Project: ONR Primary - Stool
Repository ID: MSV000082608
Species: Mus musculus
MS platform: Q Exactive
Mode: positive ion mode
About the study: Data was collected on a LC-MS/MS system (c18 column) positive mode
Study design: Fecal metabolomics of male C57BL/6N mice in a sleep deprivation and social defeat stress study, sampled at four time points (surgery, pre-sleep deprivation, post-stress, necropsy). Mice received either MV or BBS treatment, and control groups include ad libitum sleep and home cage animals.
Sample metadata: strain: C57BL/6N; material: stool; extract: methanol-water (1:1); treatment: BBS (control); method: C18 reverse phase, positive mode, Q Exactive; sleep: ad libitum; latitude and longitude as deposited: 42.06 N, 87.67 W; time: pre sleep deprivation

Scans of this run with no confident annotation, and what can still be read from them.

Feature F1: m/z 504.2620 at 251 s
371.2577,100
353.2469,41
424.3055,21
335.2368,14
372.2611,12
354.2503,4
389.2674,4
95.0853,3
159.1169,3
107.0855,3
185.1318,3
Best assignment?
Losses from the precursor: SO3 to 424.3055. Best ion formula, uncertain: C24H42NO8S+. Much of the strong signal is not assigned to this ion.

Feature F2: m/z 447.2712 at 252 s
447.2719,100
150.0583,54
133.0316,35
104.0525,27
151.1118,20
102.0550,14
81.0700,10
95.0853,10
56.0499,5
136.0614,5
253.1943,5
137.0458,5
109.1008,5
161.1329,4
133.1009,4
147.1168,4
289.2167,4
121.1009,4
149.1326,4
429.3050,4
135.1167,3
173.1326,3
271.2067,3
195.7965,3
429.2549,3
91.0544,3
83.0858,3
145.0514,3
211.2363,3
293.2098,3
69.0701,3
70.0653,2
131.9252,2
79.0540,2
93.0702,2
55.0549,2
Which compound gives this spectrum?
Fragment formulas: 151.1118 C10H15O+, 81.0700 C6H9+. Likely formula C24H40O6 ([M+Na]+, ion C24H40NaO6+).

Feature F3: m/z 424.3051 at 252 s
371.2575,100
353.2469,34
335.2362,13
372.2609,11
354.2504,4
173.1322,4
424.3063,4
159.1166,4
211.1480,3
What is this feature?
Assigned ions: 371.2575 C24H35O3+, 353.2469 C24H33O2+, 335.2362 C24H31O+. Likely 3-Dehydrocholic acid, CC(CCC(=O)O)C1CCC2C3C(O)CC4CC(=O)CCC4(C)C3CC(O)C12C or a close isomer (C24H38O5, [M+NH4]+). Class: Steroids and steroid derivatives.
Candidates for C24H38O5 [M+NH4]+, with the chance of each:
- 39% 3-Dehydrocholic acid, CC(CCC(=O)O)C1CCC2C3C(O)CC4CC(=O)CCC4(C)C3CC(O)C12C
- 61% something else

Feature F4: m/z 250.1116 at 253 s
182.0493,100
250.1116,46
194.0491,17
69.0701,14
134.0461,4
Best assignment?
Losses from the precursor: C4H8 to 194.0491, C5H8 to 182.0493. Main product ions: 194.0491 C7H8N5S+, 182.0493 C6H8N5S+, 134.0461 C5H4N5+, 69.0701 C5H9+. [M+H]+ of C11H15N5S; best candidate, uncertain: N-(3-methylbut-2-enyl)-2-methylsulfanyl-7H-purin-6-amine, CSc1nc(NCC=C(C)C)c2[nH]cnc2n1.
Candidates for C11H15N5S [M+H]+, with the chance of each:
- 62% N-(3-methylbut-2-enyl)-2-methylsulfanyl-7H-purin-6-amine, CSc1nc(NCC=C(C)C)c2[nH]cnc2n1
- 38% something else

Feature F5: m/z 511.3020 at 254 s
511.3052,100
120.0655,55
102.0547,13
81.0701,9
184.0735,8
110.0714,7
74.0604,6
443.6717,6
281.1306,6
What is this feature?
Best ion formula, uncertain: C29H44NaO6+. Another ion of the same compound would help confirm this.

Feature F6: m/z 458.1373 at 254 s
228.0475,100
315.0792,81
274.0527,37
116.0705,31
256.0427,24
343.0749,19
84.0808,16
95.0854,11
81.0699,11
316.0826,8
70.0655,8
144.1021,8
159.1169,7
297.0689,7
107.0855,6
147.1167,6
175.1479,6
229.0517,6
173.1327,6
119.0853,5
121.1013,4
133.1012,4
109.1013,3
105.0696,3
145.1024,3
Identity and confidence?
Fragments with one fitting formula: 159.1169 C12H15+, 144.1021 C7H14NO2+, 116.0705 C5H10NO2+, 107.0855 C8H11+, 95.0854 C7H11+, 84.0808 C5H10N+, 81.0699 C6H9+, 70.0655 C4H8N+. Possible markers: 84.0808 (lysine or pipecolate immonium). Tentative formulas, best first: C22H24N3O6S+ (100% of fragment height). If right, neutral C22H23N3O6S, [M+H]+. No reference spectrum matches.

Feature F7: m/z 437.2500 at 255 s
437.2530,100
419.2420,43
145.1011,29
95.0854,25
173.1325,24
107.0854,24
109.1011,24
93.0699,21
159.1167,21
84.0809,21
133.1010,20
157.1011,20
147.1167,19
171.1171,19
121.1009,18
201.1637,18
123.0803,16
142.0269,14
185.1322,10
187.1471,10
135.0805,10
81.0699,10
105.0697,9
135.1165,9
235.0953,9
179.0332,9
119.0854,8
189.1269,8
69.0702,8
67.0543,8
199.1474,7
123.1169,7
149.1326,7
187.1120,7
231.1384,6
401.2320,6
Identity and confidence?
Fragments with one fitting formula: 173.1325 C13H17+, 159.1167 C12H15+, 145.1011 C11H13+, 109.1011 C8H13+, 107.0854 C8H11+, 95.0854 C7H11+, 93.0699 C7H9+, 84.0809 C5H10N+. Possible markers: 84.0809 (lysine or pipecolate immonium). Formula: undetermined. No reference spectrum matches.

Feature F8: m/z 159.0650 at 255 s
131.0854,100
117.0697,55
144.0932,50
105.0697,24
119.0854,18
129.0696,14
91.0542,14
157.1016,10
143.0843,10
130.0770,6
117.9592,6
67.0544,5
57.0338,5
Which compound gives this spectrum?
Best ion formula, uncertain: C7H11O4+. A better scan would help confirm this.

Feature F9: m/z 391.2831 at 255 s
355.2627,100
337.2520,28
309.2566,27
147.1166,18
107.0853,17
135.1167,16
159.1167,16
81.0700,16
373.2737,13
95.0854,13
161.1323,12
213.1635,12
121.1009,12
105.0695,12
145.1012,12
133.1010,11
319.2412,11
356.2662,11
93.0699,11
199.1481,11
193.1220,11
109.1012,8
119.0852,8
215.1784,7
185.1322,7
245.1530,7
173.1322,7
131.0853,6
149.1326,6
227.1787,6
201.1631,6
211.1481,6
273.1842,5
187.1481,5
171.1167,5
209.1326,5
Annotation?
Losses from the precursor: H2O to 373.2737, 2 H2O to 355.2627, 3 H2O to 337.2520. Likely formula C24H38O4 ([M+H]+, ion C24H39O4+). Class: Steroids and steroid derivatives.
Candidates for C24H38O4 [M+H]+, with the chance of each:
- 30% Apocholic acid, CC(CCC(=O)O)C1CCC2=C3CCC4CC(O)CCC4(C)C3CC(O)C21C
- 8% CC(CCC(=O)O)C1CCC2C3CCC4CCCCC4(C)C3C(=O)C(O)C12C
- 6% 3beta-Hydroxy-11-oxo-5beta-cholan-24-oic Acid, CC(CCC(=O)O)C1CCC2C3CCC4CC(O)CCC4(C)C3C(=O)CC12C
- 4% 3a,7k-chenodeoxy-cholic-acid, CC(CCC(=O)O)C1CCC2C3C(=O)CC4CC(O)CCC4(C)C3CCC12C
- 52% something else

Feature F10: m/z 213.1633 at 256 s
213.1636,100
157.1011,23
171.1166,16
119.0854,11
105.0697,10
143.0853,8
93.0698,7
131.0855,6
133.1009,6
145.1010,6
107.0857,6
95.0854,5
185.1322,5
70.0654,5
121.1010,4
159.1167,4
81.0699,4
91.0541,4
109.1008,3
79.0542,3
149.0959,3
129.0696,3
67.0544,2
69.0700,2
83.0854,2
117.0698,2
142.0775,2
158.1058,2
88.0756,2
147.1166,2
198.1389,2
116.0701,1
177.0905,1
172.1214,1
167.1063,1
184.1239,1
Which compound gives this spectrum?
Losses from the precursor: C2H4 to 185.1322, C3H6 to 171.1166, C4H8 to 157.1011, C5H8 to 145.1010. Fragments with one fitting formula: 171.1166 C13H15+, 157.1011 C12H13+, 143.0853 C11H11+, 133.1009 C10H13+, 131.0855 C10H11+, 119.0854 C9H11+, 105.0697 C8H9+, 93.0698 C7H9+. Formula: undetermined. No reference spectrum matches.

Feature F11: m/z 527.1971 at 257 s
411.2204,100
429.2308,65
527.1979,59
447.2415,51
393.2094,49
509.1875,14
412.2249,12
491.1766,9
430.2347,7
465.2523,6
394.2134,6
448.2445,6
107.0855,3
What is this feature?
Losses from the precursor: H2O to 509.1875, SO3 to 447.2415. Tentative formulas, best first: C31H31N2O4S+ (85% of fragment height). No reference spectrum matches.

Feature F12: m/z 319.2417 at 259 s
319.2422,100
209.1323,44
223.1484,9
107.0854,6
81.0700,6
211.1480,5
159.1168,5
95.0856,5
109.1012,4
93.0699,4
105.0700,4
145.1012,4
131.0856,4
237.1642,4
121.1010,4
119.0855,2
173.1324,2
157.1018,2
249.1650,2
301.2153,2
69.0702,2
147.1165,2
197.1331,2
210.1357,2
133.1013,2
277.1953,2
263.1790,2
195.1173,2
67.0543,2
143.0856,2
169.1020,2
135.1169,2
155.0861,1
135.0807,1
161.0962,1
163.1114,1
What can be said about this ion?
Best ion formula, uncertain: C24H31+. A better scan would help confirm this.

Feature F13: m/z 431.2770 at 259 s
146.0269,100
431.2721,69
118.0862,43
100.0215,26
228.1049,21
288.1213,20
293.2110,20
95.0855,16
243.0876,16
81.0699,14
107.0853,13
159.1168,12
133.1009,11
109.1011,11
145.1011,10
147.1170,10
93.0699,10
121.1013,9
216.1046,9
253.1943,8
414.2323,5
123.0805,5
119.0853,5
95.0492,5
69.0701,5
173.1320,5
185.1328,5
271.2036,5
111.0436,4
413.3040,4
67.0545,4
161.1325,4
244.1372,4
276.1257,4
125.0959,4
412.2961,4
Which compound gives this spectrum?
Fragments with one fitting formula: 159.1168 C12H15+, 145.1011 C11H13+, 133.1009 C10H13+, 118.0862 C5H12NO2+, 109.1011 C8H13+, 107.0853 C8H11+, 95.0855 C7H11+, 81.0699 C6H9+. Formula: undetermined. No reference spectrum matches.

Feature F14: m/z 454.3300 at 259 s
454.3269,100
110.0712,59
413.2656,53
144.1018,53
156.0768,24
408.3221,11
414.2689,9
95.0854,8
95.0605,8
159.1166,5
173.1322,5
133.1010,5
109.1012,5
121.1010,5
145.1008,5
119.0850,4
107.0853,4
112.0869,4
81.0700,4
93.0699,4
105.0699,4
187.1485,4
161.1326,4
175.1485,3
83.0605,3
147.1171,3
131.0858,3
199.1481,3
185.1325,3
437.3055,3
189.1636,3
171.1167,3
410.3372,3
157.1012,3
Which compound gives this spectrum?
Fragments with one fitting formula: 173.1322 C13H17+, 159.1166 C12H15+, 156.0768 C6H10N3O2+, 144.1018 C7H14NO2+, 133.1010 C10H13+, 110.0712 C5H8N3+, 95.0854 C7H11+, 95.0605 C5H7N2+. Possible markers: 110.0712 (histidine immonium). Formula: undetermined. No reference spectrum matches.

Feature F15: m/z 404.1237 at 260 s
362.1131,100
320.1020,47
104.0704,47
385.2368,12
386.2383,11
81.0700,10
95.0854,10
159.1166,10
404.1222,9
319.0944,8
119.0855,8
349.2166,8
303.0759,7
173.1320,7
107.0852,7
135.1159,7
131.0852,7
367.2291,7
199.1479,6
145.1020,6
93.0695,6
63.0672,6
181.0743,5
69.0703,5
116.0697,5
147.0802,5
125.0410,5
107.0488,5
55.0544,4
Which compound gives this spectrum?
Losses from the precursor: C2H2O to 362.1131. Fragments with one fitting formula: 173.1320 C13H17+, 159.1166 C12H15+, 131.0852 C10H11+, 119.0855 C9H11+, 107.0852 C8H11+, 104.0704 C4H10NO2+, 95.0854 C7H11+, 81.0700 C6H9+. Tentative formulas, best first: C22H18N3O5+ (73% of fragment height). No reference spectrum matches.

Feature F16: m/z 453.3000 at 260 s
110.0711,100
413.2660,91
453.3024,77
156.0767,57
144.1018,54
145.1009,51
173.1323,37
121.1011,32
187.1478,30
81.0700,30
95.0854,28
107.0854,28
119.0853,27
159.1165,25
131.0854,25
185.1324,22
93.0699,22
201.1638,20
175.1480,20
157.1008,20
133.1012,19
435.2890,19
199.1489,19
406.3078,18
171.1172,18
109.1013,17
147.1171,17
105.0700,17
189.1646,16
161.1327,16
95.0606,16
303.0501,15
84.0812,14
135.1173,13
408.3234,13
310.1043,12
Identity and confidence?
Losses from the precursor: H2O to 435.2890. Fragments with one fitting formula: 173.1323 C13H17+, 156.0767 C6H10N3O2+, 145.1009 C11H13+, 144.1018 C7H14NO2+, 121.1011 C9H13+, 110.0711 C5H8N3+, 95.0854 C7H11+, 81.0700 C6H9+. Possible markers: 110.0711 (histidine immonium). Formula: undetermined. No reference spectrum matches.
